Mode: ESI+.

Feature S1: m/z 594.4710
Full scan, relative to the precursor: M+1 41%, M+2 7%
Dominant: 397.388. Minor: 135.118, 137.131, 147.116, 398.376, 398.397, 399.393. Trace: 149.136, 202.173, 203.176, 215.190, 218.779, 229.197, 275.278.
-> Composition C35H64NO6+; not identified further. Likely class: Steroids and steroid derivatives. A better scan would help confirm this. Confidence 0.97. Retention 3.5 min. CE 20.
Fragment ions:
- 398.397 = C25H52NO2+
- 137.131 = C10H17+

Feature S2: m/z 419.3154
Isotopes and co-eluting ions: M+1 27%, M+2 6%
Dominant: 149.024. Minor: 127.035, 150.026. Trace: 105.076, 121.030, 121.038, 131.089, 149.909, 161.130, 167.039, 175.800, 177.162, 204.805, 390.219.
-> Ion C26H43O4+, likely [M+H]+ of C26H42O4; structure open. Likely class: Benzene and substituted derivatives. A better scan would help confirm this. Confidence 0.84. Retention 3.5 min. CE 20.
Fragment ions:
- 149.024 = C8H5O3+
Possible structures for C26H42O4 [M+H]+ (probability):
- Diisononyl phthalate, CC(C)CCCCCCOC(=O)c1ccccc1C(=O)OCCCCCCC(C)C (6%)
- Dinonyl phthalate, CCCCCCCCCOC(=O)c1ccccc1C(=O)OCCCCCCCCC (6%)
- Octyl decyl phthalate, CCCCCCCCCCOC(=O)c1ccccc1C(=O)OCCCCCCCC (5%)
- Di(2-nonyl) phthalate, CCCCCCCC(C)OC(=O)c1ccccc1C(=O)OC(C)CCCCCCC (4%)
- something else (79%)

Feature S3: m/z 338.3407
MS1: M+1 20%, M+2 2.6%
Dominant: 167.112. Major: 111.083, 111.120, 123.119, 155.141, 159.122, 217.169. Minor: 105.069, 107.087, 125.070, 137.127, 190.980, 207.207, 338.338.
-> Tentative composition C22H44NO+. A better scan would help confirm this. Much of the strong signal is not assigned to this ion. Retention 3.5 min. CE 20.

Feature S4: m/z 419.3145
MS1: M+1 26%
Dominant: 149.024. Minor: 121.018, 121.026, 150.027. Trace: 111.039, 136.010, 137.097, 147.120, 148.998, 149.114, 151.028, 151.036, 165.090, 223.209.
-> Ion C26H43O4+, likely [M+H]+ of C26H42O4; structure open. Likely class: Benzene and substituted derivatives. A better scan would help confirm this. Confidence 0.84. Retention 3.6 min. CE 20.
Fragment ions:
- 149.024 = C8H5O3+
Possible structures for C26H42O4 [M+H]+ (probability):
- Diisononyl phthalate, CC(C)CCCCCCOC(=O)c1ccccc1C(=O)OCCCCCCC(C)C (6%)
- Dinonyl phthalate, CCCCCCCCCOC(=O)c1ccccc1C(=O)OCCCCCCCCC (6%)
- Octyl decyl phthalate, CCCCCCCCCCOC(=O)c1ccccc1C(=O)OCCCCCCCC (5%)
- Di(2-nonyl) phthalate, CCCCCCCC(C)OC(=O)c1ccccc1C(=O)OC(C)CCCCCCC (4%)
- something else (79%)

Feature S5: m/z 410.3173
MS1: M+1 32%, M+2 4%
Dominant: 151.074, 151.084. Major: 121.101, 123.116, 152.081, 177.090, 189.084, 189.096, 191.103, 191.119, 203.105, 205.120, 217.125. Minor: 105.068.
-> Low-mass fragments fit 123.116 C9H15+. Retention 3.6 min. CE 20.

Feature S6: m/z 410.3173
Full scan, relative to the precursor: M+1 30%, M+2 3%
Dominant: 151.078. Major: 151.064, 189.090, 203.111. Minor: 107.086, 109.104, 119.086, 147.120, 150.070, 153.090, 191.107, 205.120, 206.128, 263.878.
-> Low-mass fragments fit 119.086 C9H11+, 107.086 C8H11+. Retention 3.6 min. CE 20.

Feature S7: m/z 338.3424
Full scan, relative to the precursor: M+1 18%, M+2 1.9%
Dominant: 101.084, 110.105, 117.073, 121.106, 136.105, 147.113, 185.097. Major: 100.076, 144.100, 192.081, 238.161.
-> Tentative composition C22H44NO+. A better scan would help confirm this. Much of the strong signal is not assigned to this ion. Retention 3.6 min. CE 20.

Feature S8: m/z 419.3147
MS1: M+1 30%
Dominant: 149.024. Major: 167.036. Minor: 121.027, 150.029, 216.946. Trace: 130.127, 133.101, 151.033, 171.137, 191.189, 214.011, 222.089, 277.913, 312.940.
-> Ion C26H43O4+, likely [M+H]+ of C26H42O4; structure open. Likely class: Benzene and substituted derivatives. Confidence 0.90. Retention 3.6 min. CE 20.
Fragment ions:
- 149.024 = C8H5O3+
Possible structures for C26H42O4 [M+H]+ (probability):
- Diisononyl phthalate, CC(C)CCCCCCOC(=O)c1ccccc1C(=O)OCCCCCCC(C)C (7%)
- Dinonyl phthalate, CCCCCCCCCOC(=O)c1ccccc1C(=O)OCCCCCCCCC (6%)
- Octyl decyl phthalate, CCCCCCCCCCOC(=O)c1ccccc1C(=O)OCCCCCCCC (6%)
- Di(2-nonyl) phthalate, CCCCCCCC(C)OC(=O)c1ccccc1C(=O)OC(C)CCCCCCC (4%)
- something else (77%)

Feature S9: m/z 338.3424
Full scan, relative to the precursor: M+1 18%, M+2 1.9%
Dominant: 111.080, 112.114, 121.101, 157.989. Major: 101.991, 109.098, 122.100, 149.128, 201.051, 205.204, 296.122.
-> Tentative composition C22H44NO+. A better scan would help confirm this. Much of the strong signal is not assigned to this ion. Retention 3.6 min. CE 20.

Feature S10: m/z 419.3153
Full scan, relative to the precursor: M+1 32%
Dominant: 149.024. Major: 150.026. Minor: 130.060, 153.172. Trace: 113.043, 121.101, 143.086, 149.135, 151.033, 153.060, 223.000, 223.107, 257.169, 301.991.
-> Tentative composition C26H43O4+. Likely class: Benzene and substituted derivatives. Confidence 0.65. Retention 3.6 min. CE 20.
Fragment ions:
- 149.024 = C8H5O3+

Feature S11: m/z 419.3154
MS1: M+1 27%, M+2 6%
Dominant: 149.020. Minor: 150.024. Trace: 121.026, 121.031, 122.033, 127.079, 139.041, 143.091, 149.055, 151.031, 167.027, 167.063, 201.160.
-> Composition C26H43O4+; not identified further. A better scan would help confirm this. Much of the strong signal is not assigned to this ion. Retention 3.6 min. CE 20.

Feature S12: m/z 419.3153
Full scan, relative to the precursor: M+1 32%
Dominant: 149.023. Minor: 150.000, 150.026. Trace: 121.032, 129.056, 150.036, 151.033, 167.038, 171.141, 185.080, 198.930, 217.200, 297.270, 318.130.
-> Ion C26H43O4+, likely [M+H]+ of C26H42O4; structure open. Likely class: Benzene and substituted derivatives. A better scan would help confirm this. Confidence 0.84. Retention 3.6 min. CE 20.
Fragment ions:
- 149.023 = C8H5O3+
Possible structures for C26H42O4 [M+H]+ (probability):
- Diisononyl phthalate, CC(C)CCCCCCOC(=O)c1ccccc1C(=O)OCCCCCCC(C)C (6%)
- Dinonyl phthalate, CCCCCCCCCOC(=O)c1ccccc1C(=O)OCCCCCCCCC (6%)
- Octyl decyl phthalate, CCCCCCCCCCOC(=O)c1ccccc1C(=O)OCCCCCCCC (5%)
- Di(2-nonyl) phthalate, CCCCCCCC(C)OC(=O)c1ccccc1C(=O)OC(C)CCCCCCC (4%)
- something else (79%)

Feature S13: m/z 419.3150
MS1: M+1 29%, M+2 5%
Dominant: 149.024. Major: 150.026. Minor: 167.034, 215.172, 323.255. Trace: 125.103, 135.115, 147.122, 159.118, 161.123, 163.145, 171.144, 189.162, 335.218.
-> Tentative composition C26H43O4+. Likely class: Benzene and substituted derivatives. Confidence 0.86. Retention 3.5 min. CE 20.
Fragment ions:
- 167.034 = C8H7O4+
- 149.024 = C8H5O3+

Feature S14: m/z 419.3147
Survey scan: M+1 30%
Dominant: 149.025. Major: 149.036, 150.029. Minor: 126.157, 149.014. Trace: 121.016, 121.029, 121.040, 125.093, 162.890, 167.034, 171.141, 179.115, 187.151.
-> Composition C26H43O4+; not identified further. A better scan would help confirm this. Much of the strong signal is not assigned to this ion. Retention 3.6 min. CE 20.

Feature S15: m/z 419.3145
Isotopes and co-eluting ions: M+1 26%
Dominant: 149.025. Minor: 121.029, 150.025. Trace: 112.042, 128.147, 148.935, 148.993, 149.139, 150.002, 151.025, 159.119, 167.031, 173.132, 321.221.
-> Composition C26H43O4+; not identified further. A better scan would help confirm this. Retention 3.6 min. CE 20.

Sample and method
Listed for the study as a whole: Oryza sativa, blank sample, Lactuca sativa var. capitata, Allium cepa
MS platform: Waters Xevo G2 Q-Tof
Sample: cultivar: Jarjan; bio material: MAFF:JP71261; organism: Oryza sativa; tissue: caryopsis; biomaterial provider: NARO Genebank
Data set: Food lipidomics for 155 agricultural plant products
